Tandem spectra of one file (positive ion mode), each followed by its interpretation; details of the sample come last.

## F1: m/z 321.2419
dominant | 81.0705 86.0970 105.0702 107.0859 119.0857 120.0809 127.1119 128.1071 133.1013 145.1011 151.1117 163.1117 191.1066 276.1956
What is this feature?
By mass alone: 163.1117 C11H15O+, 151.1117 C10H15O+, 145.1011 C11H13+, 133.1013 C10H13+, 128.1071 C7H14NO+, 127.1119 C8H15O+, 120.0809 C8H10N+, 119.0857 C9H11+, 107.0859 C8H11+, 105.0702 C8H9+, 86.0970 C5H12N+, 81.0705 C6H9+. Commonly read as 120.0809 (phenylalanine immonium), 86.0970 (leucine or isoleucine immonium), though other structures fit. Formula: undetermined. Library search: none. RT 591 s.

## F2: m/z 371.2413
dominant | 81.0704 [C6H9+] 93.0704 [C7H9+] 95.0860 [C7H11+] 105.0703 [C8H9+] 107.0859 [C8H11+] 109.1015 [C8H13+] 119.0857 [C9H11+] 121.1014 [C9H13+] 123.0807 [C8H11O+] 127.1119 [C8H15O+] 133.1013 [C10H13+] 145.1012 [C11H13+] 293.0919 317.2108 [C20H29O3+ (loss of 3 H2O)]
Which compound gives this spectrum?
Best ion formula, uncertain: C20H35O6+. This ion alone may not settle the call. RT 607 s.

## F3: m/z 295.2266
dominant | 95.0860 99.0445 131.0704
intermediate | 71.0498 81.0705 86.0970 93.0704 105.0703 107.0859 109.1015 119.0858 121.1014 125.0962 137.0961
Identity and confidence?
By mass alone: 137.0961 C9H13O+, 131.0704 C6H11O3+, 125.0962 C8H13O+, 121.1014 C9H13+, 119.0858 C9H11+, 109.1015 C8H13+, 107.0859 C8H11+, 105.0703 C8H9+, 99.0445 C5H7O2+, 95.0860 C7H11+, 93.0704 C7H9+, 86.0970 C5H12N+, 81.0705 C6H9+. Formula: undetermined. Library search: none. RT 609 s.

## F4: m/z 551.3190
dominant | 351.1778 [C17H28NaO6+] 551.3190 [precursor]
intermediate | 151.0730 [C7H12NaO2+] 293.1358 [C14H22NaO5+]
minor | 223.1305 [C11H20NaO3+] 251.1254 261.1098 289.1772 [C16H26NaO3+] 319.1515 [C16H24NaO5+] 423.2353 [C21H36NaO7+ (loss of C7H12O2)] 519.2929 [C27H44NaO8+ (loss of CH4O)] 533.3090 [C28H46NaO8+ (loss of H2O)]
Best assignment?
C28H48NaO9+; most likely C28H48O9 as [M+Na]+. No structure assigned. RT 591 s.

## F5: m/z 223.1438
dominant | 81.0705 [C6H9+ (loss of C6H10N2O2)] 94.0292 [C5H4NO+ (loss of C7H15NO)] 95.0860 [C7H11+ (loss of C5H8N2O2)] 109.1015 [C8H13+ (loss of C4H6N2O2)] 110.1049 111.0807 [C7H11O+ (loss of C5H8N2O)] 165.1274 [C11H17O+ (loss of CH2N2O)] 169.1011 183.1938
intermediate | 83.0861 [C6H11+ (loss of C6H8N2O2)] 86.0970 [C5H12N+ (loss of C7H7NO2)] 96.0893 179.1186 [C10H15N2O+ (loss of C2H4O)] 207.1382
Identity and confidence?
Ion formula C12H19N2O2+; adduct and structure open. This scan alone may not settle the call. RT 594 s.

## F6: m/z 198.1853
dominant | 83.0861 [C6H11+ (loss of C6H13NO)] 156.1748 [C10H22N+ (loss of C2H2O)]
intermediate | 97.1017 [C7H13+ (loss of C5H11NO)] 139.0310 198.1854 [precursor]
minor | 71.0863 72.0451 [C3H6NO+ (loss of C9H18)] 81.0705 103.0546 111.1174
What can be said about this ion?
C12H24NO+; most likely C12H23NO as [M+H]+. No structure assigned. RT 590 s.

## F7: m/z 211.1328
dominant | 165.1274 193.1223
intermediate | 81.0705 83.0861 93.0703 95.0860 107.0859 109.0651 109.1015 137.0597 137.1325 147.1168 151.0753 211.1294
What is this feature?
Mass differences fit H2O to 193.1223, CH2O2 to 165.1274, CH2O2 + H2O to 147.1168, C2H2O3 to 137.1325. By mass alone: 165.1274 C11H17O+, 147.1168 C11H15+, 137.1325 C10H17+, 109.1015 C8H13+, 109.0651 C7H9O+, 107.0859 C8H11+, 95.0860 C7H11+, 93.0703 C7H9+, 83.0861 C6H11+, 81.0705 C6H9+. Formula: undetermined. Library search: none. RT 596 s.

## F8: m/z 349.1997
dominant | 95.0860 [C7H11+] 101.0601 [C5H9O2+] 107.0859 [C8H11+] 181.0860 [C10H13O3+ (loss of C10H16O2)]
intermediate | 71.0498 [C4H7O+] 81.0705 [C6H9+] 91.0547 [C7H7+] 93.0704 [C7H9+] 105.0702 [C8H9+] 109.0651 [C7H9O+] 109.1015 [C8H13+] 119.0858 [C9H11+] 135.0805 [C9H11O+] 333.2051
Which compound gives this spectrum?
Best ion formula, uncertain: C20H29O5+. This scan alone may not settle the call. RT 593 s.

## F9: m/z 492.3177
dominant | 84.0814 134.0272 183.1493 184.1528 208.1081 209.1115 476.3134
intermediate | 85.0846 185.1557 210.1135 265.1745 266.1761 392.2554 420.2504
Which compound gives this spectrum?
By mass alone: 84.0814 C5H10N+. Commonly read as 84.0814 (lysine or pipecolate immonium), though other structures fit. Formula: undetermined. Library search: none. RT 586 s.

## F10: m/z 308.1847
dominant | 95.0861 [C7H11+] 105.0703 [C8H9+] 119.0858 [C9H11+ (loss of C8H15NO4)] 131.0857 [C10H11+ (loss of C7H15NO4)] 308.1865 [precursor]
intermediate | 72.0815 [C4H10N+] 81.0705 [C6H9+] 86.0970 [C5H12N+] 91.0548 [C7H7+] 107.0859 [C8H11+] 109.1015 [C8H13+ (loss of C9H13NO4)] 145.1014 [C11H13+ (loss of C6H13NO4)] 159.0805 [C11H11O+ (loss of C6H15NO3)] 290.1785
What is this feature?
Best ion formula, uncertain: C17H26NO4+. This scan alone may not settle the call. RT 603 s.
Candidates for C17H25NO4 [M+H]+, with the chance of each: C-7-methyl substituted CFA-Ile, CCC(C)C(NC(=O)C1=CC(C)CC2C(=O)CCC12)C(=O)O: 0.24; something else: 0.76

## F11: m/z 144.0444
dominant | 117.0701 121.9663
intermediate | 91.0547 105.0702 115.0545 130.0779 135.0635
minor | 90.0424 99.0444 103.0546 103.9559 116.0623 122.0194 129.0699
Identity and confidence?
By mass alone: 91.0547 C7H7+. Commonly read as 91.0547 (benzyl or tropylium), though other structures fit. Formula: undetermined. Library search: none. RT 603 s.

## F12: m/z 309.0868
dominant | 263.0815 [C16H11N2O2+ (loss of CH2O2)] 309.0869 [precursor]
intermediate | 206.0839 [C14H10N2+•] 281.0920 [C16H13N2O3+ (loss of CO)]
minor | 180.0808 205.0759 207.0917 [C14H11N2+ (loss of C3H2O4)] 217.0762 234.0788 235.0866 [C15H11N2O+ (loss of C2H2O3)]
Best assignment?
[M+H]+ of C17H12N2O4, probably Flazin, O=C(O)c1cc2c([nH]c3ccccc32)c(-c2ccc(CO)o2)n1. RT 590 s.
Candidates for C17H12N2O4 [M+H]+, with the chance of each: Flazin, O=C(O)c1cc2c([nH]c3ccccc32)c(-c2ccc(CO)o2)n1: 0.81; something else: 0.19

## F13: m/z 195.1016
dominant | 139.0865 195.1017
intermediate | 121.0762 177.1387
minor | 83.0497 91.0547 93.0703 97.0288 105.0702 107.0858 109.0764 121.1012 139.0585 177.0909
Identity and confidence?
Best ion formula, uncertain: C11H15O3+. RT 596 s.

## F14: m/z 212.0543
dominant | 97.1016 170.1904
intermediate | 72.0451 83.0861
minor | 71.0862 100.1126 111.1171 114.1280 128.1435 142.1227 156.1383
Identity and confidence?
Formula: undetermined. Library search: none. RT 591 s.

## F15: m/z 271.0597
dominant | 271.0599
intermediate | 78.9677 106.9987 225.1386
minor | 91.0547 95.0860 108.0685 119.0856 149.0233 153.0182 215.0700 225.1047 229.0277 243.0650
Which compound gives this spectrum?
Best ion formula, uncertain: C15H11O5+. This scan alone may not settle the call. RT 602 s.

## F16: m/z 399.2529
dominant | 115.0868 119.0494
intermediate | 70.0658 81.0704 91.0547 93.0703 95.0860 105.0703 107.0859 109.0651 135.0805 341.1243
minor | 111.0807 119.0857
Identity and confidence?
By mass alone: 135.0805 C9H11O+, 119.0857 C9H11+, 115.0868 C5H11N2O+, 111.0807 C7H11O+, 109.0651 C7H9O+, 107.0859 C8H11+, 105.0703 C8H9+, 95.0860 C7H11+, 93.0703 C7H9+, 91.0547 C7H7+, 81.0704 C6H9+. Commonly read as 91.0547 (benzyl or tropylium), though other structures fit. Formula: undetermined. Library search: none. RT 605 s.

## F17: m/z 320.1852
dominant | 84.0814 [C5H10N+] 119.0858 [C9H11+] 145.1012 [C11H13+ (loss of C7H13NO4)] 163.1117 [C11H15O+ (loss of C7H11NO3)] 191.1067 [C12H15O2+ (loss of C6H11NO2)]
intermediate | 91.0547 [C7H7+] 93.0704 [C7H9+] 105.0702 [C8H9+] 117.0701 [C9H9+] 121.1014 [C9H13+ (loss of C9H13NO4)] 135.1169 [C10H15+ (loss of C8H11NO4)] 302.1749 [C18H24NO3+ (loss of H2O)]
minor | 107.0859 [C8H11+] 296.9320
What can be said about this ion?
[M+H]+ of C18H25NO4; a weak lead is Coronatine, CCC1C=C(C(=O)NC2(C(=O)O)CC2CC)C2CCC(=O)C2C1 or something close to it. RT 596 s.
Candidates for C18H25NO4 [M+H]+, with the chance of each: Coronatine, CCC1C=C(C(=O)NC2(C(=O)O)CC2CC)C2CCC(=O)C2C1: 0.34; CCC1C=C(C(=O)N2C(=O)OCC2C(C)C)C2CCC(=O)C2C1: 0.05; something else: 0.61

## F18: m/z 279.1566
dominant | 81.0704 [C6H9+ (loss of C8H15NaO4)] 93.0703 [C7H9+ (loss of C7H15NaO4)] 95.0496 [C6H7O+ (loss of C8H17NaO3)] 95.0860 [C7H11+ (loss of C7H13NaO4)] 105.0702 [C8H9+ (loss of C6H15NaO4)] 107.0858 [C8H11+ (loss of C6H13NaO4)] 109.0651 [C7H9O+ (loss of C7H15NaO3)] 109.1014 [C8H13+ (loss of C6H11NaO4)] 119.0857 [C9H11+ (loss of C5H13NaO4)] 133.1012 [C10H13+ (loss of C4H11NaO4)] 219.0569
intermediate | 97.0652 [C6H9O+ (loss of C8H15NaO3)] 141.0910 [C8H13O2+ (loss of C6H11NaO2)] 261.1479
Best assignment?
C14H24NaO4+; most likely C14H24O4 as [M+Na]+. No structure assigned. RT 591 s.

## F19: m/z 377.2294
dominant | 150.0550 177.0546 [C10H9O3+] 178.0580
intermediate | 81.0705 [C6H9+] 93.0703 [C7H9+] 95.0860 [C7H11+] 105.0703 [C8H9+] 107.0859 [C8H11+] 109.1015 [C8H13+] 121.1014 [C9H13+] 149.1326 [C11H17+] 151.0585 211.0962 [C11H15O4+ (loss of C9H19NaO)] 377.2307 [precursor]
Best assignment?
Best ion formula, uncertain: C20H34NaO5+. This scan alone may not settle the call. RT 604 s.

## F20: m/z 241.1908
dominant | 83.0861 [C6H11+ (loss of C7H14N2O2)] 97.1016 [C7H13+ (loss of C6H12N2O2)] 101.0349 [C3H5N2O2+ (loss of C10H20)] 196.1695 [C12H22NO+ (loss of CH3NO)]
intermediate | 71.0862 [C5H11+ (loss of C8H14N2O2)] 89.0350 [C2H5N2O2+ (loss of C11H20)] 98.0604 [C5H8NO+ (loss of C8H17NO)] 111.1171 [C8H15+ (loss of C5H10N2O2)] 112.0759 [C6H10NO+ (loss of C7H15NO)] 126.0914 [C7H12NO+ (loss of C6H13NO)] 140.1069 [C8H14NO+ (loss of C5H11NO)] 241.1908 [precursor]
minor | 84.0813 [C5H10N+ (loss of C8H15NO2)] 95.0860 [C7H11+ (loss of C6H14N2O2)]
Best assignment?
C13H25N2O2+; most likely C13H24N2O2 as [M+H]+. No structure assigned. Likely class: Carboxylic acids and derivatives. RT 586 s.
Candidates for C13H24N2O2 [M+H]+, with the chance of each: C=CCCCCCCCCCNC(=O)C(N)=O (in silico): 0.11; something else: 0.89

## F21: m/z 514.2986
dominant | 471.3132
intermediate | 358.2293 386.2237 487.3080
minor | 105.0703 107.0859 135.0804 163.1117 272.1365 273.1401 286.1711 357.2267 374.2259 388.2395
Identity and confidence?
By mass alone: 163.1117 C11H15O+, 107.0859 C8H11+. Formula: undetermined. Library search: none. RT 587 s.

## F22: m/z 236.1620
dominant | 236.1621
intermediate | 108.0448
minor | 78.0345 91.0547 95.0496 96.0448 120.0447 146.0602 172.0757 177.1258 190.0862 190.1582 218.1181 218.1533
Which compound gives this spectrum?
Ion formula C12H23NNaO2+; adduct and structure open. This ion alone may not settle the call. RT 594 s.

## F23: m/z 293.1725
dominant | 293.1729 [precursor]
intermediate | 148.0756 176.0702 197.0809 233.0808 252.1933
minor | 81.0705 [C6H9+] 95.0860 [C7H11+ (loss of C8H15NaO4)] 107.0859 [C8H11+ (loss of C7H15NaO4)] 109.1015 [C8H13+ (loss of C7H13NaO4)] 119.0858 [C9H11+ (loss of C6H15NaO4)] 130.0652 147.1168 [C11H15+ (loss of C4H11NaO4)] 169.0861 [C9H13O3+ (loss of C6H13NaO)]
Identity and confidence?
Best ion formula, uncertain: C15H26NaO4+. This scan alone may not settle the call. RT 590 s.

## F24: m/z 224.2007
dominant | 95.0860 [C7H11+ (loss of C7H15NO)] 109.1015 [C8H13+ (loss of C6H13NO)] 150.0913 182.1903 [C12H24N+ (loss of C2H2O)] 192.1018 206.1538 224.2001 [precursor]
intermediate | 81.0705 [C6H9+ (loss of C8H17NO)] 83.0861 [C6H11+ (loss of C8H15NO)] 123.1170 [C9H15+ (loss of C5H11NO)] 136.0757 165.1638 [C12H21+ (loss of C2H5NO)] 174.0913 178.0320
Annotation?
C14H26NO+; most likely C14H25NO as [M+H]+. No structure assigned. RT 592 s.

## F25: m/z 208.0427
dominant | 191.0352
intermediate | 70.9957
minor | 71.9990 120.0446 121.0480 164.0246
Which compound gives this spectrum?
Best ion formula, uncertain: C10H10NO2S+. Some main peaks are unassigned, so the spectrum may be mixed. RT 608 s.

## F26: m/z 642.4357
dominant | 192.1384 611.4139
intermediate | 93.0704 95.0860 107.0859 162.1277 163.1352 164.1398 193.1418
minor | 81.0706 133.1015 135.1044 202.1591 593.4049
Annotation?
By mass alone: 162.1277 C11H16N+, 133.1015 C10H13+, 107.0859 C8H11+, 95.0860 C7H11+, 93.0704 C7H9+. Formula: undetermined. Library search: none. RT 592 s.

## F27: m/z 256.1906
dominant | 95.0860 [C7H11+ (loss of C7H15NO3)] 151.1481 [C11H19+ (loss of C3H7NO3)] 211.1440 212.1645 [C12H22NO2+ (loss of C2H4O)] 229.0802 230.0641
intermediate | 81.0705 [C6H9+ (loss of C8H17NO3)] 86.0970 97.1016 [C7H13+ (loss of C7H13NO3)] 109.1015 [C8H13+ (loss of C6H13NO3)] 113.0600 [C6H9O2+ (loss of C8H17NO)] 127.0214 169.1587 [C11H21O+ (loss of C3H5NO2)] 239.1552
What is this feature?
Ion formula C14H26NO3+; adduct and structure open. This scan alone may not settle the call. RT 609 s.

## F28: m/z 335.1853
dominant | 95.0496 [C6H7O+] 95.0859 [C7H11+] 107.0859 [C8H11+] 119.0857 [C9H11+] 123.0806 [C8H11O+] 127.1118 [C8H15O+] 135.0804 [C9H11O+] 147.0804 [C10H11O+ (loss of C9H16O4)] 149.0960 [C10H13O+ (loss of C9H14O4)] 161.0960 [C11H13O+ (loss of C8H14O4)] 235.1321 261.1483 [C16H21O3+ (loss of C3H6O2)] 317.1751 [C19H25O4+ (loss of H2O)] 335.1840 [precursor]
Annotation?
Ion formula C19H27O5+; adduct and structure open. RT 604 s.

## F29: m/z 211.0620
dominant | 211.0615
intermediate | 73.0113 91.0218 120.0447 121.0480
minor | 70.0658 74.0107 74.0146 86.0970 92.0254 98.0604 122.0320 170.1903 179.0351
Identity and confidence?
C10H12NO2S+; most likely C10H11NO2S as [M+H]+. No structure assigned. What was isolated is the M+1 isotope of that ion. RT 589 s.

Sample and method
Species: Streptomyces scabies
Instrument: Q Exactive
Medium: YMS
Genotype: knockout
Extract: methanol
Study: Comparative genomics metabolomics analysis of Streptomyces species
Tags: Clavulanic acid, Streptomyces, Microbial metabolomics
